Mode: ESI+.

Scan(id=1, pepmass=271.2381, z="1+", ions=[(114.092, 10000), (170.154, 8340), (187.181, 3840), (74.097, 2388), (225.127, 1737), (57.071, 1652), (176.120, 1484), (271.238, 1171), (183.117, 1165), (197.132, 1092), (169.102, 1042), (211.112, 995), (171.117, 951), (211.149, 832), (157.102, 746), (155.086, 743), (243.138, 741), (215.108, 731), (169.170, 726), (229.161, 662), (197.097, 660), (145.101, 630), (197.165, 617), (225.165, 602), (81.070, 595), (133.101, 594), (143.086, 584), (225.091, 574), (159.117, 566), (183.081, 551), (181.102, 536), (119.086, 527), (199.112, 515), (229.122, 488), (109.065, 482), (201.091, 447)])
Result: Candidate ion formulas, none certain: C15H31N2O2+, score 0.53. If right, neutral C15H30N2O2, [M+H]+. Under C15H31N2O2+: fragments: 197.165 C11H21N2O+, 187.181 C10H23N2O+, 170.154 C10H20NO+, 169.170 C10H21N2+, 145.101 C11H13+, 143.086 C11H11+, 133.101 C10H13+, 119.086 C9H11+, 114.092 C6H12NO+, 109.065 C7H9O+, 81.070 C6H9+, 74.097 C4H12N+, 57.071 C4H9+. It comes off at 6.1 min.

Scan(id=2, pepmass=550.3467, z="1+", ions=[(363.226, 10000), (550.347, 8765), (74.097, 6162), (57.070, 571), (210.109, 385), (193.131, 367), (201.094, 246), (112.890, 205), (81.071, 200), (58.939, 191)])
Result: Small ions: 74.097 C4H12N+, 57.070 C4H9+. It comes off at 6.2 min.

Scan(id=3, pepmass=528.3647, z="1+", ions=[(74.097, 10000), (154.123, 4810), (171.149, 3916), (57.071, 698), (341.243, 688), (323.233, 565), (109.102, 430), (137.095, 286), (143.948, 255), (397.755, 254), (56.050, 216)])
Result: Small ions: 154.123 C9H16NO+, 74.097 C4H12N+. It comes off at 6.2 min.

Scan(id=4, pepmass=345.1699, z="1+", ions=[(226.216, 10000), (345.165, 3684), (217.137, 2776), (299.165, 1886, "C19H23O3+ (CH2O2 lost)"), (74.097, 1537), (327.159, 1495), (253.159, 1333, "C18H21O+ (C2H4O4 lost)"), (195.117, 1315, "C15H15+"), (171.117, 1251, "C13H15+"), (145.102, 1249, "C11H13+"), (157.101, 1226, "C12H13+"), (169.102, 1197, "C13H13+"), (281.154, 1174, "C19H21O2+ (CH2O2 + H2O lost)"), (211.148, 1146, "C16H19+"), (243.138, 1067), (225.164, 1064, "C17H21+"), (187.112, 1049, "C13H15O+"), (183.117, 1044, "C14H15+"), (107.086, 1031, "C8H11+"), (197.133, 1022, "C15H17+"), (171.080, 991, "C12H11O+"), (199.113, 980, "C14H15O+"), (313.180, 973), (239.142, 972), (271.169, 968), (185.133, 955, "C14H17+"), (133.102, 924, "C10H13+"), (159.116, 910), (285.148, 879, "C18H21O3+ (C2H4O2 lost)"), (303.342, 846), (217.112, 845), (267.138, 836, "C18H19O2+ (C2H6O3 lost)"), (185.096, 833, "C13H13O+"), (119.086, 812, "C9H11+"), (225.128, 803, "C16H17O+"), (105.071, 792, "C8H9+")])
Result: The ion is C20H25O5+. Estimated probability 1.00. It comes off at 7.5 min.

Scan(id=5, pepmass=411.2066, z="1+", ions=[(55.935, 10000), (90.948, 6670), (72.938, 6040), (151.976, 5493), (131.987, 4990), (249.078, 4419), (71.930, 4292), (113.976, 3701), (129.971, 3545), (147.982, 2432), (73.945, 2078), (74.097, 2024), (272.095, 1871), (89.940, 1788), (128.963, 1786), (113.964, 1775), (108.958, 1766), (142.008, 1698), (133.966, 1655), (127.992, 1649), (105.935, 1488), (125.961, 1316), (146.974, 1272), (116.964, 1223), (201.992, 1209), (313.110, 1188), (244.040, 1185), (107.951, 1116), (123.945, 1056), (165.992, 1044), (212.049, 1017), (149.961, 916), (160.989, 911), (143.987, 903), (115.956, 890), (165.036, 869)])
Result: Small ions: 74.097 C4H12N+. It comes off at 9.0 min.

Scan(id=6, pepmass=217.1224, z="1+", ions=[(217.124, 10000, "C14H17O2+ (precursor)"), (161.055, 3887), (171.117, 3143, "C13H15+ (CH2O2 lost)"), (161.096, 2558, "C11H13O+ (C3H4O lost)"), (175.112, 1880, "C12H15O+ (C2H2O lost)"), (189.128, 1860, "C13H17O+ (CO lost)"), (157.101, 1711, "C12H13+ (C2H4O2 lost)"), (95.049, 1701, "C6H7O+"), (199.111, 1672), (119.086, 1430, "C9H11+ (C5H6O2 lost)"), (67.055, 1245, "C5H7+"), (189.090, 1214), (95.086, 1192, "C7H11+"), (79.013, 1156), (131.086, 1147, "C10H11+ (C4H6O2 lost)"), (133.101, 1047, "C10H13+ (C4H4O2 lost)"), (145.101, 998, "C11H13+ (C3H4O2 lost)"), (123.080, 988, "C8H11O+ (C6H6O lost)"), (109.065, 968, "C7H9O+"), (143.085, 967, "C11H11+ (C3H6O2 lost)"), (175.076, 966, "C11H11O2+ (C3H6 lost)"), (105.070, 936, "C8H9+"), (139.112, 842), (135.080, 726, "C9H11O+ (C5H6O lost)"), (133.065, 711, "C9H9O+ (C5H8O lost)"), (81.070, 705, "C6H9+"), (147.116, 697), (121.101, 692, "C9H13+ (C5H4O2 lost)"), (202.135, 678), (161.132, 665, "C12H17+ (C2O2 lost)"), (175.148, 663), (129.070, 661, "C10H9+ (C4H8O2 lost)"), (147.081, 649, "C10H11O+ (C4H6O lost)"), (107.086, 647, "C8H11+"), (109.102, 636, "C8H13+"), (158.110, 633, "C12H14+•")])
Result: The ion is C14H17O2+. Estimated probability 1.00. It comes off at 9.2 min.

Scan(id=7, pepmass=386.3266, z="1+", ions=[(74.097, 10000, "C4H12N+"), (199.189, 1198), (198.185, 1124, "C12H24NO+"), (57.071, 957, "C4H9+"), (221.833, 393), (232.801, 377), (233.188, 347), (109.102, 344), (80.948, 339), (75.100, 338), (116.091, 335)])
Result: Tentative composition C22H44NO4+. Estimated probability 0.87. It comes off at 9.2 min.

Scan(id=8, pepmass=390.3003, z="1+", ions=[(74.097, 10000, "C4H12N+"), (390.299, 1213, "C24H40NO3+ (precursor)"), (57.071, 1147, "C4H9+"), (252.149, 607), (303.327, 570), (307.904, 518)])
Result: C24H40NO3+; most likely C24H39NO3 as [M+H]+. No structure assigned. Estimated probability 0.72. It comes off at 9.7 min.

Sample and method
Source given for the study: environmental samples
MS platform: Q Exactive HF
Preparation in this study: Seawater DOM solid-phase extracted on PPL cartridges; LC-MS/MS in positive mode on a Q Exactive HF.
Material: seawater dissolved organic matter
Setting: incubation experiment E1
Method: LC-MS/MS positive mode, Q Exactive HF
Extract: PPL solid-phase extraction
Data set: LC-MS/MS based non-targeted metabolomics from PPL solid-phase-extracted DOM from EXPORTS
